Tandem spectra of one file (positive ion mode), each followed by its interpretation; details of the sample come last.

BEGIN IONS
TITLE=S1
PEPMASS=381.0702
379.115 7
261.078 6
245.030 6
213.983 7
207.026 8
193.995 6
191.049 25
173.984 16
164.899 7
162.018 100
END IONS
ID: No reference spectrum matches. Ranked ion formulas (unconfirmed): C12H18N2O10P+, score 0.16. Retention time: 0.3 min.

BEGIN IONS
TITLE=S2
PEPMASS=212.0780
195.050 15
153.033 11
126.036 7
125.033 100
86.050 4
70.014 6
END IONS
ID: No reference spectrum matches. Formula: undetermined. Precursor loses NH3 to 195.050. Retention time: 0.5 min.

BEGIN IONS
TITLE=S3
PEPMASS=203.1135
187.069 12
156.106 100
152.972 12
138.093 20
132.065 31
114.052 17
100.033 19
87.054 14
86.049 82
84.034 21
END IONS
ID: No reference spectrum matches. Formula: undetermined. Low-mass fragments fit 132.065 C5H10NO3+. Retention time: 0.7 min.

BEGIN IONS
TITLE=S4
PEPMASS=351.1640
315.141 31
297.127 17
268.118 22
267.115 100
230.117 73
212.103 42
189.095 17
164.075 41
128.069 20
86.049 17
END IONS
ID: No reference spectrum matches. Formula: undetermined. Precursor loses 2 H2O to 315.141. Retention time: 0.7 min.

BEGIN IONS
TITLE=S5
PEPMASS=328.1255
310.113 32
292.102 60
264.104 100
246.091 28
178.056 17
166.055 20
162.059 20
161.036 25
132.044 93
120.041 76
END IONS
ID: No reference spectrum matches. Formula: undetermined. Precursor loses H2O to 310.113, 2 H2O to 292.102. Retention time: 0.8 min.

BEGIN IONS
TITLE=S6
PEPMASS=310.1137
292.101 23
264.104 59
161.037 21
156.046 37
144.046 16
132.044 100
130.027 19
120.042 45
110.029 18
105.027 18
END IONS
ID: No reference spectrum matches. Formula: undetermined. Precursor loses H2O to 292.101. Retention time: 0.8 min.

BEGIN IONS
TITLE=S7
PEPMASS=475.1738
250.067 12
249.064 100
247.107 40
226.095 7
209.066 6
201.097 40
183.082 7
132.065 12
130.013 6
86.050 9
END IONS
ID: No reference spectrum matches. Formula: undetermined. Low-mass fragments fit 132.065 C5H10NO3+. Retention time: 0.9 min.

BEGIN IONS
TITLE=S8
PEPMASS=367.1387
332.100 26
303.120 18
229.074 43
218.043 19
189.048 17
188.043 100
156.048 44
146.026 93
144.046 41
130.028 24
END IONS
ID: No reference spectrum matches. Formula: undetermined. Precursor loses H2O + NH3 to 332.100, CH2O2 + H2O to 303.120. Retention time: 1.5 min.

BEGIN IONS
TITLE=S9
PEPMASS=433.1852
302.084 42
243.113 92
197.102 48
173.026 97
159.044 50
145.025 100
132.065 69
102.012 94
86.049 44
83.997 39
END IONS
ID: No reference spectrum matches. Formula: undetermined. Low-mass fragments fit 132.065 C5H10NO3+. Retention time: 1.8 min.

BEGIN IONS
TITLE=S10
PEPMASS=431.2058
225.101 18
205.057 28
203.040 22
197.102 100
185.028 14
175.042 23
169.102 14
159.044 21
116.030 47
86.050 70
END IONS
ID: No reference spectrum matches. Formula: undetermined. Low-mass fragments fit 169.102 C13H13+. Retention time: 2.7 min.

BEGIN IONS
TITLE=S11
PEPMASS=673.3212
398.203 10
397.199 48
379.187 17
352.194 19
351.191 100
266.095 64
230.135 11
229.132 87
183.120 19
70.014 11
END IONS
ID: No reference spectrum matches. Formula: undetermined. Retention time: 2.8 min.

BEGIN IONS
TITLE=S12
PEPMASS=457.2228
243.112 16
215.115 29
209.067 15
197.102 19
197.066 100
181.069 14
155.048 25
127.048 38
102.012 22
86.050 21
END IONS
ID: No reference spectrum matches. Formula: undetermined. Retention time: 3.0 min.

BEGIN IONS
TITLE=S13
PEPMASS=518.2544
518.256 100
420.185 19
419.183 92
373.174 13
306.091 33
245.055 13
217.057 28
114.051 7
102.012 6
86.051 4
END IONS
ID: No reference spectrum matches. Ranked ion formulas (unconfirmed): C23H40N3O8S+, score 0.10. Retention time: 3.1 min.

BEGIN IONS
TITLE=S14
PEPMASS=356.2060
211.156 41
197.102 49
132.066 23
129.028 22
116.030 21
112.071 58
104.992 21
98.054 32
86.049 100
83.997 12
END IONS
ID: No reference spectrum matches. Formula: undetermined. Low-mass fragments fit 132.066 C5H10NO3+. Retention time: 3.2 min.

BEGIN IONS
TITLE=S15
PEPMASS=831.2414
831.240 100 C40H39N4O16+ precursor
813.229 1 C40H37N4O15+
767.228 1
344.180 1 C15H26N3O6+
229.136 1
END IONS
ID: Best ion formula, uncertain: C40H39N4O16+. Retention time: 3.5 min.
Possible structures for C40H38N4O16 [M+H]+ (probability): Uroporphyrin I, O=C(O)CCC1=C(CC(=O)O)c2cc3nc(cc4[nH]c(cc5[nH]c(cc1n2)c(CC(=O)O)c5CCC(=O)O)c(CC(=O)O)c4CCC(=O)O)C(CC(=O)O)=C3CCC(=O)O 38% | O=C(O)CCC1=C(CC(=O)O)c2cc3[nH]c(cc4nc(cc5[nH]c(cc1n2)c(CCC(=O)O)c5CC(=O)O)C(CC(=O)O)=C4CCC(=O)O)c(CC(=O)O)c3CCC(=O)O 4% | O=C(O)CCC1=C(CC(=O)O)c2cc3nc(cc4[nH]c(cc5[nH]c(cc1n2)c(CC(=O)O)c5CCC(=O)O)c(CCC(=O)O)c4CC(=O)O)C(CC(=O)O)=C3CCC(=O)O 4% | O=C(O)CCC1=C(CC(=O)O)c2cc3nc(cc4[nH]c(cc5[nH]c(cc1n2)c(CCC(=O)O)c5CC(=O)O)c(CCC(=O)O)c4CC(=O)O)C(CC(=O)O)=C3CCC(=O)O 3% | something else 51%

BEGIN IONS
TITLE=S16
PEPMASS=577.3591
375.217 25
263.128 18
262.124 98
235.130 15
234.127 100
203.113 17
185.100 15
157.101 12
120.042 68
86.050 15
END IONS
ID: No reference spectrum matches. Formula: undetermined. Low-mass fragments fit 157.101 C12H13+. Retention time: 4.3 min.

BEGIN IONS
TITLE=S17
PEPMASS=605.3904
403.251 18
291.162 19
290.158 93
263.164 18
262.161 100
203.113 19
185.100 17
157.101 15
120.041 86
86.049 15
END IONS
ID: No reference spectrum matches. Formula: undetermined. Low-mass fragments fit 157.101 C12H13+. Retention time: 4.6 min.

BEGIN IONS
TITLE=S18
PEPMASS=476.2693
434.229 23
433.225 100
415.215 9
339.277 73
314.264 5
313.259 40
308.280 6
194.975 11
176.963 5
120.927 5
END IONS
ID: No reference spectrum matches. Ranked ion formulas (unconfirmed): C23H42NO7S+, score 0.18. Retention time: 5.0 min.

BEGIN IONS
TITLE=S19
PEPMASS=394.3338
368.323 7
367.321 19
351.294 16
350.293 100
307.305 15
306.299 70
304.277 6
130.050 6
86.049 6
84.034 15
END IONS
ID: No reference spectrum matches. Formula: undetermined. Precursor loses HCN to 367.321. Low-mass fragments fit 130.050 C5H8NO3+. Retention time: 5.3 min.

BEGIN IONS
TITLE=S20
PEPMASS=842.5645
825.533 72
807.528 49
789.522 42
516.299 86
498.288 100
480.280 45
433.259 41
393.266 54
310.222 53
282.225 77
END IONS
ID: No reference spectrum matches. Formula: undetermined. Precursor loses NH3 to 825.533, H2O + NH3 to 807.528. Retention time: 5.5 min.

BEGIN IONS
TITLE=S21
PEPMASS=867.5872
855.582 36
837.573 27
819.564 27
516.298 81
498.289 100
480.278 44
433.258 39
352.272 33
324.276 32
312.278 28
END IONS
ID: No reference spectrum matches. Formula: undetermined. Precursor loses CH2O to 837.573. Retention time: 5.9 min.

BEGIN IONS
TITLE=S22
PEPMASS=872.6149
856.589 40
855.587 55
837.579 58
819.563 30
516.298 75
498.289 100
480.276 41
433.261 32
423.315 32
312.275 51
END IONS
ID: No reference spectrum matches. Formula: undetermined. Precursor loses NH3 to 855.587, H2O + NH3 to 837.579. Retention time: 5.9 min.

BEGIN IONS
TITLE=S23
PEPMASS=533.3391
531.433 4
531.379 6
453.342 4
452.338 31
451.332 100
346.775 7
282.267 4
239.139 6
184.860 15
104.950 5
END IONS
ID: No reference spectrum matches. Ranked ion formulas (unconfirmed): C33H45N2O4+, score 0.09. Retention time: 6.8 min.

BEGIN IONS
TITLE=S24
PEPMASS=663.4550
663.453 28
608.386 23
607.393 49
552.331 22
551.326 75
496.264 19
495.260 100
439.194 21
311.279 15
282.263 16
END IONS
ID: Ion formula C42H64O4P+; adduct and structure open. Much of the strong signal is not assigned to this ion. Retention time: 7.4 min.

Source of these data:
Sample origin: Photobacterium galatheae
Mass spectrometer: impact HD
Study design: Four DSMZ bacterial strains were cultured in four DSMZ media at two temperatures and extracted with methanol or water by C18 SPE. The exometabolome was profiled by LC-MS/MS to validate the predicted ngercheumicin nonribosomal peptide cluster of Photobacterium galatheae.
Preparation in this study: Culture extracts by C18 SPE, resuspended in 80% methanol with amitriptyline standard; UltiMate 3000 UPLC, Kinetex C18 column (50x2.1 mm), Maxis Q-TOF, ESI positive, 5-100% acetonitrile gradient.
Sample metadata: extract: water; strain: DSM 100496; setting: growth temperature 30 C; medium: DSMZ medium 535
Data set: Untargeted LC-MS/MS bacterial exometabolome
